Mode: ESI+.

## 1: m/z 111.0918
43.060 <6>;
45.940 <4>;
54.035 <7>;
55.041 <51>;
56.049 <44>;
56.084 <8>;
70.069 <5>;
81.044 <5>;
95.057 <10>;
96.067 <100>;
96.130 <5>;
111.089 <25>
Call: Ion formula C6H11N2+; adduct and structure open. This scan alone may not settle the call. RT 3.5 min.

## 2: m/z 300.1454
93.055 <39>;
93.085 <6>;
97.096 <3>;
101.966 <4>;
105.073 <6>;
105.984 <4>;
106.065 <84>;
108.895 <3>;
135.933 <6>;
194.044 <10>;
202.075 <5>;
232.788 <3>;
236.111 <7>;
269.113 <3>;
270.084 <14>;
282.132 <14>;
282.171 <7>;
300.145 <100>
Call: Fragments with one fitting formula: 106.065 C7H8N+, 93.055 C3H9O3+. Ranked ion formulas (unconfirmed): C14H22NO6+ 0.30. RT 3.6 min.

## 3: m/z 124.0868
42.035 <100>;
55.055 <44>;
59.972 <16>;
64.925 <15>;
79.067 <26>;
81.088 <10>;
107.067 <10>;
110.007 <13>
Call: Ion formula probably C6H10N3+. This scan alone may not settle the call. RT 3.6 min.

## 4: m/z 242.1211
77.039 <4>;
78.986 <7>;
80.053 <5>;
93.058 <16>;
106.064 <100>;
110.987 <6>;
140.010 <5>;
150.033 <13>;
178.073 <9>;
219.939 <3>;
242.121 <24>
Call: Fragments with one fitting formula: 106.064 C7H8N+. Ranked ion formulas (unconfirmed): C12H20NO2S+ 0.14. RT 3.7 min.

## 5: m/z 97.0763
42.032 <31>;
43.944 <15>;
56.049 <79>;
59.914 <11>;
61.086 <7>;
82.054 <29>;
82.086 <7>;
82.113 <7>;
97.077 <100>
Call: Ion formula probably C5H9N2+. This scan alone may not settle the call. RT 3.7 min.

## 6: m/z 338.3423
43.056 <26>;
55.053 <34> "C4H7+";
57.069 <100> "C4H9+";
67.052 <39>;
69.071 <69> "C5H9+";
71.087 <47>;
83.051 <22>;
83.086 <59> "C6H11+";
86.062 <15>;
95.083 <29>;
97.100 <30> "C7H13+";
107.085 <24> "C8H11+";
109.100 <30>;
111.078 <18>;
111.115 <20>;
121.098 <21>;
135.116 <21> "C10H15+";
139.112 <24> "C9H15O+"
Call: Ion C22H44NO+, likely [M+H]+ of C22H43NO; structure open. This scan alone may not settle the call. (p = 0.86). RT 3.8 min.

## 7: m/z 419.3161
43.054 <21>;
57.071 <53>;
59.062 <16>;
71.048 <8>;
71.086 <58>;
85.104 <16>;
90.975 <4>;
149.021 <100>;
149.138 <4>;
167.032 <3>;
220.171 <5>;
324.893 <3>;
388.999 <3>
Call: Ion formula C26H43O4+; adduct and structure open. This scan alone may not settle the call. Much of the strong signal is not assigned to this ion. RT 3.8 min.

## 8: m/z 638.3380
57.070 <14> "C4H9+";
124.080 <4>;
155.070 <4> "C8H11O3+";
159.076 <4>;
215.140 <8>;
223.055 <7>;
271.208 <14>;
279.123 <11>;
335.172 <19>;
397.053 <3>;
436.235 <4> "C20H40NO5P2+";
453.118 <11>;
509.186 <100> "C25H35O7P2+";
565.248 <57> "C29H43O7P2+ (loss of C4H11N)";
569.844 <3>;
621.306 <69> "C33H51O7P2+ (loss of NH3)";
621.450 <4>;
623.016 <3>
Call: Ion formula probably C33H54NO7P2+. (p = 0.59). RT 3.8 min.
Chance of each structure for C33H50O7P2 [M+NH4]+: CC(C)(C)c1ccc(OP2OCC3(CO2)COP(=O)(Oc2ccc(C(C)(C)C)cc2C(C)(C)C)OC3)c(C(C)(C)C)c1: 39%; none of these: 61%

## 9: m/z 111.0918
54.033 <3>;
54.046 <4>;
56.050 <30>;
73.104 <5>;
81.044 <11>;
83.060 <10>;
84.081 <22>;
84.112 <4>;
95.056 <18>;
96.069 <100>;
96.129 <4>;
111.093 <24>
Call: Ion formula C6H11N2+; adduct and structure open. RT 3.9 min.

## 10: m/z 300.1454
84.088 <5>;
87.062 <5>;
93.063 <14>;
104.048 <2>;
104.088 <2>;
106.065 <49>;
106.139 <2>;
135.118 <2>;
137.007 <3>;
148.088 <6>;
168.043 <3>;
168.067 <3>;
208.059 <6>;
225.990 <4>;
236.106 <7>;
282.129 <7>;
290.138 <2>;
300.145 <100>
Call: Fragments with one fitting formula: 106.065 C7H8N+, 104.048 C7H6N+. Ranked ion formulas (unconfirmed): C14H22NO6+ 0.09. RT 3.9 min.

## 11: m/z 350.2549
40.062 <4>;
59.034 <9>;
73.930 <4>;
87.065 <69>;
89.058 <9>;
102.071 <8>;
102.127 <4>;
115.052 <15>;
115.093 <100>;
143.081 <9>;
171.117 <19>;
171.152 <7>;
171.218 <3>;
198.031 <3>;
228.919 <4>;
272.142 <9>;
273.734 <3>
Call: Fragments with one fitting formula: 143.081 C6H11N2O2+. RT 3.9 min.

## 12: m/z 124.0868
42.034 <100> "C2H4N+ (loss of C4H6N2)";
42.057 <23>;
46.009 <9>;
55.086 <8>;
83.058 <54>;
83.086 <9>;
99.069 <9>;
116.108 <10>;
124.091 <9>
Call: Ion formula probably C6H10N3+. (p = 0.82). RT 4.0 min.

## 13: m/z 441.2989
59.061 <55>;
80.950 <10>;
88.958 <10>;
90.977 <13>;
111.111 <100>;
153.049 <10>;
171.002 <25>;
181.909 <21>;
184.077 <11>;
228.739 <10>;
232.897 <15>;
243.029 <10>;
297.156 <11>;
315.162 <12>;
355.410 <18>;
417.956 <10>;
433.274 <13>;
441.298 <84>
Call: Ion formula probably C26H42NaO4+. This ion alone may not settle the call. Much of the strong signal is not assigned to this ion. RT 4.0 min.

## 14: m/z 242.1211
59.059 <5>;
80.053 <9>;
93.060 <34>;
106.064 <100> "C7H8N+";
127.964 <3>;
135.050 <6>;
160.047 <15>;
168.057 <4>;
183.176 <14>;
183.209 <6>;
186.061 <5>;
196.076 <21>;
198.109 <5>;
210.148 <3>;
242.123 <17> "C12H20NO2S+ (precursor)"
Call: Ion C12H20NO2S+, likely [M+H]+ of C12H19NO2S; structure open. This scan alone may not settle the call. (p = 0.90). RT 4.0 min.

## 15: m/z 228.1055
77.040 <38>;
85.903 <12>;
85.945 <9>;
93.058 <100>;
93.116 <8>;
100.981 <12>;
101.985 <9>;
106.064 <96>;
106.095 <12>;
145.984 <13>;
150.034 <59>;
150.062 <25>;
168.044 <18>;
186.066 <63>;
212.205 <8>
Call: Ion formula probably C11H18NO2S+. This scan alone may not settle the call. Much of the strong signal is not assigned to this ion. RT 4.1 min.

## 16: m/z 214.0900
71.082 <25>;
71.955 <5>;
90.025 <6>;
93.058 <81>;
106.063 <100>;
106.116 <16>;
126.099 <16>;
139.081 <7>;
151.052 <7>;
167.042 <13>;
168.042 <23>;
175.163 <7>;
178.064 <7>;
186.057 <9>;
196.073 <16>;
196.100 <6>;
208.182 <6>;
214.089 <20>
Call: Ion formula C10H16NO2S+; adduct and structure open. This scan alone may not settle the call. Much of the strong signal is not assigned to this ion. RT 4.1 min.

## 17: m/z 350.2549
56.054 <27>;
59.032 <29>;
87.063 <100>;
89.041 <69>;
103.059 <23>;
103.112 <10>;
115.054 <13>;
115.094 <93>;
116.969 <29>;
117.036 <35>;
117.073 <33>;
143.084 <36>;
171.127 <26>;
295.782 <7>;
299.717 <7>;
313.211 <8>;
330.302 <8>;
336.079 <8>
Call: Fragments with one fitting formula: 115.054 C9H7+, 103.112 C6H15O+. RT 4.1 min.

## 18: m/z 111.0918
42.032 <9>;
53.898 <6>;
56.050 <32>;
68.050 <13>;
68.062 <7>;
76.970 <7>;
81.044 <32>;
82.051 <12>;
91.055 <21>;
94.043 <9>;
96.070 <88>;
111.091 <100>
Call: Ion formula C6H11N2+; adduct and structure open. RT 4.1 min.

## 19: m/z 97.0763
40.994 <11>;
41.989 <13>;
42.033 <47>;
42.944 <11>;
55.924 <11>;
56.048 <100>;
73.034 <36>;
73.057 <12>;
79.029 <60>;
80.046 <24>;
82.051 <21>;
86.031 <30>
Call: Ion formula probably C5H9N2+. Much of the strong signal is not assigned to this ion. RT 4.2 min.

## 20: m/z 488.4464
43.052 <2>;
57.068 <3>;
69.069 <2>;
109.062 <3>;
137.058 <8> "C8H9O2+";
137.089 <2>;
149.061 <3>;
159.081 <3> "C11H11O+";
163.075 <3> "C10H11O2+";
164.005 <2>;
173.096 <8> "C12H13O+";
289.253 <4> "C20H33O+";
429.372 <3> "C29H49O2+ (loss of C3H9N)";
443.415 <2>;
453.409 <14> "C32H53O+ (loss of H2O + NH3)";
470.433 <11> "C32H56NO+ (loss of H2O)";
471.416 <21>;
488.444 <100> "C32H58NO2+ (precursor)"
Call: Ion formula probably C32H58NO2+. (p = 0.78). RT 4.2 min.

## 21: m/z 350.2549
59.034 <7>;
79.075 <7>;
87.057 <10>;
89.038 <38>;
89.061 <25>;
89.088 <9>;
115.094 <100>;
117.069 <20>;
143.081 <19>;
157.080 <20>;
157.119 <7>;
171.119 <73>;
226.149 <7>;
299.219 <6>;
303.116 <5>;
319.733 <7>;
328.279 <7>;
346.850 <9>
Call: Fragments with one fitting formula: 143.081 C6H11N2O2+, 117.069 C9H9+. RT 4.3 min.

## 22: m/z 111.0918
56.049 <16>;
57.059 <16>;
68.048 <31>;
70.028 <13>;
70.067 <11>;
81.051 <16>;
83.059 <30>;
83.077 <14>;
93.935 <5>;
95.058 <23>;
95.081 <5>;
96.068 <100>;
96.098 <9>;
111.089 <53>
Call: Losses from the precursor: C2H4 to 83.059, 3 H2O to 57.059. Fragments with one fitting formula: 83.059 C4H7N2+, 56.049 C3H6N+. RT 4.3 min.

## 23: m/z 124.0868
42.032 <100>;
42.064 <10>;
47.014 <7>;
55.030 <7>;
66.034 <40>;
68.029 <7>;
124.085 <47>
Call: Ion formula C6H10N3+; adduct and structure open. This scan alone may not settle the call. Much of the strong signal is not assigned to this ion. RT 4.3 min.

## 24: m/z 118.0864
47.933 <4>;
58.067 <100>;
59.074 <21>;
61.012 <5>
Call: Ion formula C5H12NO2+; adduct and structure open. RT 4.3 min.

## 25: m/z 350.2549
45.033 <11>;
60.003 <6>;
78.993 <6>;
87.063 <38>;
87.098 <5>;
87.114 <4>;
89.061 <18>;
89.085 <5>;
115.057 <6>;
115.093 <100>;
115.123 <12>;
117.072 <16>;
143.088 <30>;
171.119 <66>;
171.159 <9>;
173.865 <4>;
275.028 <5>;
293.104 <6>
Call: Fragments with one fitting formula: 115.123 C6H15N2+, 45.033 C2H5O+. RT 4.4 min.

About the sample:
Species: Mus musculus
Method: Q-TOF positive mode, MS/MS, CSH column
Data set: Metabolomics Workbench ST000321 - GNPS - Effects of LGG on current drinkers gut metabolism
Keywords: Metabolomics Workbench, ST000321, Metabolomics
